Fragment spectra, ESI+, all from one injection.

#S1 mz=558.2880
faint, <15% | 102.0534 [C4H8NO2+]; 115.0857 [C5H11N2O+]; 116.0702 [C5H10NO2+]; 129.1009 [C6H13N2O+]; 183.1493 [C10H19N2O+]; 213.0863; 235.1049; 243.1360; 326.2093; 339.2027; 341.1819; 348.1543; 348.1877; 361.1946; 389.7258; 440.2526; 446.2098; 454.2504; 468.2437; 510.7924; 511.2908; 546.3296
moderate, 15-50% | 226.1184; 229.1550; 263.1383; 360.1919; 445.2064
intense, >50% | 558.2890 [precursor]
What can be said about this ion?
Ion C26H41N5NaO7+, likely [M+Na]+ of C26H41N5O7; structure open. Class: Polypeptides. This ion alone may not settle the call. Confidence 0.86. Retention 6.1 min.

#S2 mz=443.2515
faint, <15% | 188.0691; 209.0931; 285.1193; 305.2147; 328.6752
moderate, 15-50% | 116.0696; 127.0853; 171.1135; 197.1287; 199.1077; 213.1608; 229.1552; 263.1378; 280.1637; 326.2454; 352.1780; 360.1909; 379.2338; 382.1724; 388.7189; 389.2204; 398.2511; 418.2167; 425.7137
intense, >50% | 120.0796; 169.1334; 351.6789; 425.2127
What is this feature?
Losses from the precursor: 3 H2O to 389.2204, CH2O2 + H2O to 379.2338. Small ions: 116.0696 C5H10NO2+. No confident formula. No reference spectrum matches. Retention 6.0 min.

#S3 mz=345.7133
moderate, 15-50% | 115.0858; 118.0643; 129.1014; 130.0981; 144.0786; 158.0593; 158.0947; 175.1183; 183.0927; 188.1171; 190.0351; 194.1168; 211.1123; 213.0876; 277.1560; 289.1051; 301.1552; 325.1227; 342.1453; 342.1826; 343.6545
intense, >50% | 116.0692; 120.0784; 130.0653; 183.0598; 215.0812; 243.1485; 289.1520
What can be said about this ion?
Small ions: 116.0692 C5H10NO2+, 115.0858 C5H11N2O+. No confident formula. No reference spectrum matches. Retention 6.0 min.

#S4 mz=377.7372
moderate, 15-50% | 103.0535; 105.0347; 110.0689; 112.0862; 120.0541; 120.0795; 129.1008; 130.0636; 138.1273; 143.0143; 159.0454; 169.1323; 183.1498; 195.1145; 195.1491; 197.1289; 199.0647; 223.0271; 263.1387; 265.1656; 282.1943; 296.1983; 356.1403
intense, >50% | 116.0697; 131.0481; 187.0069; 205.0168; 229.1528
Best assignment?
Small ions: 138.1273 C9H16N+, 116.0697 C5H10NO2+. No confident formula. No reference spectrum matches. Retention 6.2 min.

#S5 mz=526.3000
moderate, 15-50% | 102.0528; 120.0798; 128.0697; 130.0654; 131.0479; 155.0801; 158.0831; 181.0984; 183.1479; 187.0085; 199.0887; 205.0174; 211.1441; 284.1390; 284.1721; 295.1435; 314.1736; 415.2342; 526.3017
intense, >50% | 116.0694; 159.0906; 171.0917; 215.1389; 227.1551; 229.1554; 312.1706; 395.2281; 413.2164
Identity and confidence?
Candidate ion formulas, none certain: C31H45NO4P+ 0.59. If right, neutral C31H44NO4P, [M+H]+. Under C31H45NO4P+: fragment formulas: 415.2342 C25H36O3P+, 413.2164 C25H34O3P+, 395.2281 C22H36O4P+, 312.1706 C16H27NO3P+, 295.1435 C16H24O3P+, 229.1554 C16H21O+, 215.1389 C15H19O+, 155.0801 C5H16O3P+, 131.0479 C9H7O+, 130.0654 C9H8N+. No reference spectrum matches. Retention 6.3 min.

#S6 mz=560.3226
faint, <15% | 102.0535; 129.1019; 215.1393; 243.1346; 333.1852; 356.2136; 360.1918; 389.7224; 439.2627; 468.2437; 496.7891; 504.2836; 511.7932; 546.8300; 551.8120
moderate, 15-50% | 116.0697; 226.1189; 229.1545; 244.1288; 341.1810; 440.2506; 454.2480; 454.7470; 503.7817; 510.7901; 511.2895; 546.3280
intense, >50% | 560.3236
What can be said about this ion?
Small ions: 116.0697 C5H10NO2+, 102.0535 C4H8NO2+. No confident formula. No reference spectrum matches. Retention 6.3 min.

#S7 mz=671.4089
faint, <15% | 102.0539 [C4H8NO2+]; 120.0796; 126.0536 [C6H8NO2+]; 167.1179; 171.1516; 183.1485 [C10H19N2O+]; 195.1123 [C10H15N2O2+]; 199.1428 [C10H19N2O2+]; 201.1228; 211.1454 [C16H19+]; 213.0878; 217.1332 [C13H17N2O+]; 230.1567; 245.1280; 263.1390; 279.1701; 326.2067; 342.1808; 376.2220; 377.2226; 439.2919; 475.2820; 669.3541
moderate, 15-50% | 116.0692 [C5H10NO2+]; 229.1537 [C11H21N2O3+]; 360.1917; 474.2778
intense, >50% | 473.2744 [C25H37N4O5+]
Which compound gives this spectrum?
[M+H]+ of C35H54N6O7; a weak lead is CC(C)CC(NC(=O)C(Cc1ccccc1)NC(=O)C1CCCN1C(=O)C1CCCN1C(=O)C(NC(=O)C(N)C(C)C)C(C)C)C(=O)O or something close to it. Class: Polypeptides. Confidence 0.55. Retention 6.2 min.
Candidates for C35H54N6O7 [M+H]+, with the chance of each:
  CC(C)CC(NC(=O)C(Cc1ccccc1)NC(=O)C1CCCN1C(=O)C1CCCN1C(=O)C(NC(=O)C(N)C(C)C)C(C)C)C(=O)O: 55%
  CCC(C)C(NC(=O)C(Cc1ccccc1)NC(=O)C1CCCN1C(=O)C1CCCN1C(=O)C(NC(=O)C(N)C(C)C)C(C)C)C(=O)O (in silico): 5%
  not listed: 40%

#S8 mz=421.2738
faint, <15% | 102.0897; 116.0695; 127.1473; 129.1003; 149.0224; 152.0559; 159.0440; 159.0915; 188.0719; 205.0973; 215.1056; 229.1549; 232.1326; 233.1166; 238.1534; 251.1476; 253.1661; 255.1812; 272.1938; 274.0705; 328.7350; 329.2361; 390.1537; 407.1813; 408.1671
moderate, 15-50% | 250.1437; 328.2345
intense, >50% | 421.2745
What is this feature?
Small ions: 127.1473 C9H19+, 116.0695 C5H10NO2+. No confident formula. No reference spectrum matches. Retention 6.1 min.

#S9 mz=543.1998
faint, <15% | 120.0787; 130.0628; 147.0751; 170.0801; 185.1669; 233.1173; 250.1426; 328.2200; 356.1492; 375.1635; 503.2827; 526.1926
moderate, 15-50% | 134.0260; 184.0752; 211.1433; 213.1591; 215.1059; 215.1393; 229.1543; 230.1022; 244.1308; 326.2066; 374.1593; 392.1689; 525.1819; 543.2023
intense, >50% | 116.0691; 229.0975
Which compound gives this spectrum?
Small ions: 116.0691 C5H10NO2+. No confident formula. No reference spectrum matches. Retention 6.1 min.

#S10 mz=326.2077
faint, <15% | 98.0586 [C5H8NO+]; 107.0586 [C6H7N2+]; 110.0592 [C6H8NO+]; 120.0796; 125.0689 [C6H9N2O+]; 126.0528 [C6H8NO2+]; 130.0653 [C9H8N+]; 141.1024 [C7H13N2O+]; 149.1078 [C9H13N2+]; 152.1264; 156.0812 [C11H10N+]; 163.1217 [C10H15N2+]; 179.1367; 182.1155 [C10H16NO2+]; 183.1109 [C9H15N2O2+]; 183.1486 [C10H19N2O+]; 189.1016; 195.0549; 195.1161 [C15H15+]; 246.1980; 291.2164; 308.1944 [C16H26N3O3+ (H2O lost)]; 319.2153; 326.2099
moderate, 15-50% | 151.1221 [C9H15N2+]; 229.1550
intense, >50% | 116.0700 [C5H10NO2+]; 178.1332 [C10H16N3+]
Best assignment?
Ion C16H28N3O4+, likely [M+H]+ of C16H27N3O4; structure open. This scan alone may not settle the call. Confidence 0.70. Retention 6.1 min.

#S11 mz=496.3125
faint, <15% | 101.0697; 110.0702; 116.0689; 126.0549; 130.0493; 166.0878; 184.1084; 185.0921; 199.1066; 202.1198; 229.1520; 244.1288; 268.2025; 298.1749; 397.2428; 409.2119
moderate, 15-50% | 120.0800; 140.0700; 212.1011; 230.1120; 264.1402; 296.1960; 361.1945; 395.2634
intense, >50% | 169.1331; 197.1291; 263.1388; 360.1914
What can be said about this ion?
Small ions: 116.0689 C5H10NO2+, 101.0697 C4H9N2O+. No confident formula. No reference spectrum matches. Retention 6.0 min.

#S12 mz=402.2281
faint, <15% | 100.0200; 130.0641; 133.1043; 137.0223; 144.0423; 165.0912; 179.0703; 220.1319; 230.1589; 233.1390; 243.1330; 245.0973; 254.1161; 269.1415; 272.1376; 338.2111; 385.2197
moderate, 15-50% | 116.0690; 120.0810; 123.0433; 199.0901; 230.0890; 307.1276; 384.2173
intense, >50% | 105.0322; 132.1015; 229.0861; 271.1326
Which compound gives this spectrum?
Losses from the precursor: H2O to 384.2173. Small ions: 116.0690 C5H10NO2+. No confident formula. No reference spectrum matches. Retention 6.3 min.

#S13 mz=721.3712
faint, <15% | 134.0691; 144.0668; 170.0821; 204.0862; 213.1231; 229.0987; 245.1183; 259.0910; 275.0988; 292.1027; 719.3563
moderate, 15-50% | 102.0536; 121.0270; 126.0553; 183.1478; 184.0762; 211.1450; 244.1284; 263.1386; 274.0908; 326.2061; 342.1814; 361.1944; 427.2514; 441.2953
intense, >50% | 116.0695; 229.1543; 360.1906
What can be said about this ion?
Small ions: 116.0695 C5H10NO2+, 102.0536 C4H8NO2+. No confident formula. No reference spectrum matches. Retention 6.2 min.

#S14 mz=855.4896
faint, <15% | 169.1335; 171.1128; 197.1284 [C10H17N2O2+]; 199.1076 [C9H15N2O3+]; 264.1422; 280.1656; 296.1967; 299.1794; 362.1976; 369.2494; 395.2650; 398.2476; 459.2599; 468.3177; 478.3022; 497.3157; 593.3648
moderate, 15-50% | 263.1388; 298.1758; 361.1947; 397.2441; 496.3125; 855.4916 [precursor]
intense, >50% | 360.1915
Which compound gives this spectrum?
[M+H]+ of C43H66N8O10; a weak lead is CC(C)C(NC(=O)C(NC(=O)C1CCCN1C(=O)C(N)C(C)O)C(C)C)C(=O)NC(C(=O)N1CCCC1C(=O)N1CCCC1C(=O)NC(Cc1ccccc1)C(=O)O)C(C)C or something close to it. Class: Polypeptides. Confidence 0.62. Retention 6.0 min.
Candidates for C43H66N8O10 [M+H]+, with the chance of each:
  CC(C)C(NC(=O)C(NC(=O)C1CCCN1C(=O)C(N)C(C)O)C(C)C)C(=O)NC(C(=O)N1CCCC1C(=O)N1CCCC1C(=O)NC(Cc1ccccc1)C(=O)O)C(C)C: 62%
  not listed: 38%

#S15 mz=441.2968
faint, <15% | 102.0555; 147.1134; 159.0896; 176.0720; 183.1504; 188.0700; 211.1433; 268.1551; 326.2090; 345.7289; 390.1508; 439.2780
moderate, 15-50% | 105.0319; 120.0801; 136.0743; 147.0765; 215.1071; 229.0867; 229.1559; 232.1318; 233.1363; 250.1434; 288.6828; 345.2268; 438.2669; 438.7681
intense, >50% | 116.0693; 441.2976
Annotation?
Small ions: 116.0693 C5H10NO2+, 102.0555 C4H8NO2+. No confident formula. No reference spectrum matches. Retention 6.3 min.

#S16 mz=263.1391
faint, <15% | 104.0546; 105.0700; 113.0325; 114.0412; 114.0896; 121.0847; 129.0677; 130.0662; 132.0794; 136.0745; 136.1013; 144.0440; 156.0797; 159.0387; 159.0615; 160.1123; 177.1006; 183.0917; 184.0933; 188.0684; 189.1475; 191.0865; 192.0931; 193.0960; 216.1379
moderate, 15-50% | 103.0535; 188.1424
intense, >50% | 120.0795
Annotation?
Candidate ion formulas, none certain: C14H19N2O3+ 0.18. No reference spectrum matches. Retention 6.1 min.

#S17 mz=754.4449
faint, <15% | 169.1334 [C9H17N2O+]; 195.1118; 198.1314; 229.1542; 264.1421; 297.1995; 362.1979; 367.2706; 393.2500; 395.2651; 396.2679; 459.2594; 492.3172
moderate, 15-50% | 197.1282 [C10H17N2O2+]; 263.1386; 296.1965; 361.1950; 754.4492 [precursor]
intense, >50% | 360.1914
Identity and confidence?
Ion C39H60N7O8+, likely [M+H]+ of C39H59N7O8; structure open. Class: Polypeptides. Confidence 0.89. Retention 6.0 min.
Candidates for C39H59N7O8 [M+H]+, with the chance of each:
  CC(C)C(N)C(=O)N1CCCC1C(=O)NC(C(=O)NC(C(=O)N1CCCC1C(=O)N1CCCC1C(=O)NC(Cc1ccccc1)C(=O)O)C(C)C)C(C)C (in silico): 12%
  not listed: 88%

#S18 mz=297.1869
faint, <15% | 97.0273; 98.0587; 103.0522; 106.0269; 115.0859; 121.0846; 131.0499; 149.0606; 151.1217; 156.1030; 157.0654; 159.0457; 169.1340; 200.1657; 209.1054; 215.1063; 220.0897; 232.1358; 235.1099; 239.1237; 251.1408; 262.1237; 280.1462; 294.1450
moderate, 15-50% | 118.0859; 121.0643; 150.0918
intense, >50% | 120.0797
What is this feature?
Small ions: 169.1340 C9H17N2O+, 118.0859 C5H12NO2+, 115.0859 C5H11N2O+. No confident formula. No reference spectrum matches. Retention 6.0 min.

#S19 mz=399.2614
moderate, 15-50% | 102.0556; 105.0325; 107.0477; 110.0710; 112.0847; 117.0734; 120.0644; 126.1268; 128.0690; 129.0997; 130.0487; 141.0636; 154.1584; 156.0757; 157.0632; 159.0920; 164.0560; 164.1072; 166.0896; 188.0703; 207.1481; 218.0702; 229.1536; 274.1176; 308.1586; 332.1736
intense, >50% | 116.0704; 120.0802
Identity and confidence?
Small ions: 154.1584 C10H20N+, 126.1268 C8H16N+, 120.0644 C4H10NO3+, 116.0704 C5H10NO2+, 102.0556 C4H8NO2+. Candidate ion formulas, none certain: C24H35N2O3+ 0.31. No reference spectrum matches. Retention 6.0 min.

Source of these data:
Source: Photorhabdus or Xenorhabdus
MS platform: impact
Preparation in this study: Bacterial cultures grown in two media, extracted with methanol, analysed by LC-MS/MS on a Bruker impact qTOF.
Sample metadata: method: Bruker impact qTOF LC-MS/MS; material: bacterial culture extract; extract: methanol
Data set: PhotoXeno Thai screen
Accession: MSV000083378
